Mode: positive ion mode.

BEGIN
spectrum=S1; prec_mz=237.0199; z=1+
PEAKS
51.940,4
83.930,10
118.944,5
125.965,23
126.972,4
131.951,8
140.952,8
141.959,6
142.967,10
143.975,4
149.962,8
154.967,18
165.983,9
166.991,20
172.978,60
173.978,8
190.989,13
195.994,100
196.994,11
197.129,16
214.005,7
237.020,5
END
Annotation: Likely metal adduct ion. It comes off at 7.0 min.

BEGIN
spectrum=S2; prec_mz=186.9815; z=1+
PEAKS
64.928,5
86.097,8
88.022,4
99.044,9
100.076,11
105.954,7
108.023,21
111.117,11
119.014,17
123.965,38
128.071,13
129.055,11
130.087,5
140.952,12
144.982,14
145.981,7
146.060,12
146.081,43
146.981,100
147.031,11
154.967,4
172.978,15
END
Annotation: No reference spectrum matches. No confident formula. It comes off at 7.0 min.

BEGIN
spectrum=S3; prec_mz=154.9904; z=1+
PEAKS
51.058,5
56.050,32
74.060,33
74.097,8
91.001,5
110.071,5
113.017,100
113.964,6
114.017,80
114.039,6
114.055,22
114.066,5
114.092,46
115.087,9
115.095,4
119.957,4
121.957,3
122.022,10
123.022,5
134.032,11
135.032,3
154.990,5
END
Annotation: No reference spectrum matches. No confident formula. It comes off at 7.1 min.

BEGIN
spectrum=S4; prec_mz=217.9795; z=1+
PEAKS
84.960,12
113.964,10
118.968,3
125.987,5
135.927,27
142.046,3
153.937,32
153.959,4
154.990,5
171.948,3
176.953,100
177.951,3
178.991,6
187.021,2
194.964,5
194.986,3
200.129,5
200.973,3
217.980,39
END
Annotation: Likely inorganic or metal-containing ion. It comes off at 7.1 min.

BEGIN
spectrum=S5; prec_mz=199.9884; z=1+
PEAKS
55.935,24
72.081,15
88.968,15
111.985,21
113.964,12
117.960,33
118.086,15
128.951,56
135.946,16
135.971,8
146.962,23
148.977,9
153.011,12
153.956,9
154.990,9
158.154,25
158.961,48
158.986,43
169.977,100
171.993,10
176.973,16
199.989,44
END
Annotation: Likely inorganic or metal-containing ion. It comes off at 7.1 min.

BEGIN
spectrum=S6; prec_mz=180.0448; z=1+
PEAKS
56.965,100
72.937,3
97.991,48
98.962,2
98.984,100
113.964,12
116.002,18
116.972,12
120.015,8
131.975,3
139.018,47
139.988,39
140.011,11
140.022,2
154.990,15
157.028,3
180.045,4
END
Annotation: Probably not a sample metabolite as such: calcium adduct ion, CaC6H10N3O+. A better scan would help confirm this. It comes off at 7.1 min.

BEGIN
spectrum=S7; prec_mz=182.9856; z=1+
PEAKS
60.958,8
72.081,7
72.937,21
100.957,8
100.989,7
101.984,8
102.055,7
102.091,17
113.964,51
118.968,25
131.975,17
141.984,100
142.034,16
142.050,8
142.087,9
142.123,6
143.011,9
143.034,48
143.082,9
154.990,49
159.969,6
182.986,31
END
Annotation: Likely inorganic or metal-containing ion. A better scan would help confirm this. It comes off at 7.1 min.

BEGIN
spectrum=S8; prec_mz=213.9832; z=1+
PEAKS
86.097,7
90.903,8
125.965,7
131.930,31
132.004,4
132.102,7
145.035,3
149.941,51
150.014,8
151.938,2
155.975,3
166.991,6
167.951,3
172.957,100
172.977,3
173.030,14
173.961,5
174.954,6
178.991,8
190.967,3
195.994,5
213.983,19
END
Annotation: Likely inorganic or metal-containing ion. It comes off at 7.2 min.

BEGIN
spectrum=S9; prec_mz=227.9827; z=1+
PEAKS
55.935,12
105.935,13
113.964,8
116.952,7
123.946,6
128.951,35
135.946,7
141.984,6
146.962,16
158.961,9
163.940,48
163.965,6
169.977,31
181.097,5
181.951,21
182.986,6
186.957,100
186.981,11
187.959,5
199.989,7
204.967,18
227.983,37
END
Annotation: Likely inorganic or metal-containing ion. It comes off at 7.2 min.

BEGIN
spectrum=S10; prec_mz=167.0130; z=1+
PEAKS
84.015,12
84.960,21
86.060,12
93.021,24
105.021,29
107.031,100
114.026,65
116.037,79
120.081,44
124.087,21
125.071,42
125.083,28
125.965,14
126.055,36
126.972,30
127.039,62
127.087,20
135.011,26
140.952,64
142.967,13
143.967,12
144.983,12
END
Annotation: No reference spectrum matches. No confident formula. It comes off at 7.2 min.

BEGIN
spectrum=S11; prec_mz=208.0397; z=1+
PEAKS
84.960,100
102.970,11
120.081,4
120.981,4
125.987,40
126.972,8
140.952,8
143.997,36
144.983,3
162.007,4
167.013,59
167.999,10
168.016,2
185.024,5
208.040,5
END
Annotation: Probably not a sample metabolite as such: calcium adduct ion, CaC7H10N3O2+. It comes off at 7.2 min.

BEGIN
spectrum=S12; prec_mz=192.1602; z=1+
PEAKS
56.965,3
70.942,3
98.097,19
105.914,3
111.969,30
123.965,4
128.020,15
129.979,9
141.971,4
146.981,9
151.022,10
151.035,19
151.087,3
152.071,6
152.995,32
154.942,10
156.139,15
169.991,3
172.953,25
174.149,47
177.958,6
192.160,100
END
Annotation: Ion C9H22NO3+, likely [M+H]+ of C9H21NO3; structure open. It comes off at 7.3 min.

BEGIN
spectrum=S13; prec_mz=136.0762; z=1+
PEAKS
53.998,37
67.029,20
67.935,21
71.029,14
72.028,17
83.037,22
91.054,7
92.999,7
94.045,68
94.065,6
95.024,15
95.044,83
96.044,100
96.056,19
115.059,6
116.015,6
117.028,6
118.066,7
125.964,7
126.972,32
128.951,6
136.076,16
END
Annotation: Composition C8H10NO+; not identified further. Some main peaks are unassigned, so the spectrum may be mixed. It comes off at 7.3 min.

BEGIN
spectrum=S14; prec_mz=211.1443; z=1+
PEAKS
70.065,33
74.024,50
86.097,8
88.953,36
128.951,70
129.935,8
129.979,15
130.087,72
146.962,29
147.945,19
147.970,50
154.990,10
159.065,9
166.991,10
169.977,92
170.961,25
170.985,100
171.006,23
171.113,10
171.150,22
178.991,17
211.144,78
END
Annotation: Ion formula probably C11H19N2O2+. The call may need more than this one scan. Some main peaks are unassigned, so the spectrum may be mixed. It comes off at 7.3 min.

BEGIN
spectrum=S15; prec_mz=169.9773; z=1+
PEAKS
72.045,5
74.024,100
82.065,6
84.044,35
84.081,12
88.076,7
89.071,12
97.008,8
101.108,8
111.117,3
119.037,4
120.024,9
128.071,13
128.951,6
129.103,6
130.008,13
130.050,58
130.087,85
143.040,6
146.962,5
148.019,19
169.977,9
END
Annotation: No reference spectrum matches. No confident formula. Fragments with one fitting formula: 74.024 C2H4NO2+. It comes off at 7.4 min.

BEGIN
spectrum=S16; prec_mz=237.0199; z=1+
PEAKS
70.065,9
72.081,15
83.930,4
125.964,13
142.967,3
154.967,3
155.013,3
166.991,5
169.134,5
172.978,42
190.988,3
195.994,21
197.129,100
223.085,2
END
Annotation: Likely metal adduct ion. It comes off at 7.5 min.

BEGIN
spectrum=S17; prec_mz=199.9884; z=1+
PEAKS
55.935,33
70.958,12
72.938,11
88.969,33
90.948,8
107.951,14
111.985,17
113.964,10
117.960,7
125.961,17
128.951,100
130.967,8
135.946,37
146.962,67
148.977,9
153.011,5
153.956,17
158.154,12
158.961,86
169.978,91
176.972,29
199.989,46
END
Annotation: Likely inorganic or metal-containing ion. It comes off at 7.5 min.

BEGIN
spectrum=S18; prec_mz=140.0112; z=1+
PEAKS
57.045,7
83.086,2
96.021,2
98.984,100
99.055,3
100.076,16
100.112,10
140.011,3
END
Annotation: Ion formula probably C2H7NO4P+. The call may need more than this one scan. It comes off at 7.5 min.
Peak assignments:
  98.984 = H4O4P+ (loss of C2H3N)
  140.011 = C2H7NO4P+ (precursor)

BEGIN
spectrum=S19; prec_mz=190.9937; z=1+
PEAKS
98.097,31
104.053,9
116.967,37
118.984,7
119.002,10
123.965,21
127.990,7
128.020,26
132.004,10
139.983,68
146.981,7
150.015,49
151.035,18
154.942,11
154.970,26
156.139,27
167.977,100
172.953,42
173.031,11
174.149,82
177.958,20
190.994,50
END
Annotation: Likely inorganic or metal-containing ion. It comes off at 7.6 min.

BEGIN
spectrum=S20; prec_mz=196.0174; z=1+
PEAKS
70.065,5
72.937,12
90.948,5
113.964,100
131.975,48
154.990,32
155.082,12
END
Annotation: Likely inorganic or metal-containing ion. It comes off at 7.7 min.

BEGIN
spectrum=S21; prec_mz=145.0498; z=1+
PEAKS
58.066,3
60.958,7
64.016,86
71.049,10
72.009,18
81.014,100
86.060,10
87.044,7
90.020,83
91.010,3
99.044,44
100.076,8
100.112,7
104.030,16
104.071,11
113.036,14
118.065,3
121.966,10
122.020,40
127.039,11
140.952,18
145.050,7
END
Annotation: Composition C6H9O4+; not identified further. Some main peaks are unassigned, so the spectrum may be mixed. It comes off at 7.7 min.

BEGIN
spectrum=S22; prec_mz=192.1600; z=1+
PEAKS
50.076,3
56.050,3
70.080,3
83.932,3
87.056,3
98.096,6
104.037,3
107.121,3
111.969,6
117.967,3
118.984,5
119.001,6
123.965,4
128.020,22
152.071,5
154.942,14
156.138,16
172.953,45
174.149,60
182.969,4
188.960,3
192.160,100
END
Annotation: Ion C9H22NO3+, likely [M+H]+ of C9H21NO3; structure open. It comes off at 7.8 min.

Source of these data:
Source: Staphylococcus aureus
Mass spectrometer: Q Exactive
Preparation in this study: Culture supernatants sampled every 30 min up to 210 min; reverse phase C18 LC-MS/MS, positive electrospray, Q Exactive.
Sample metadata: medium: RPMI + 10% LB; time: 090 min; method: C18 reverse phase, positive mode, Q Exactive; material: culture supernatant
Project: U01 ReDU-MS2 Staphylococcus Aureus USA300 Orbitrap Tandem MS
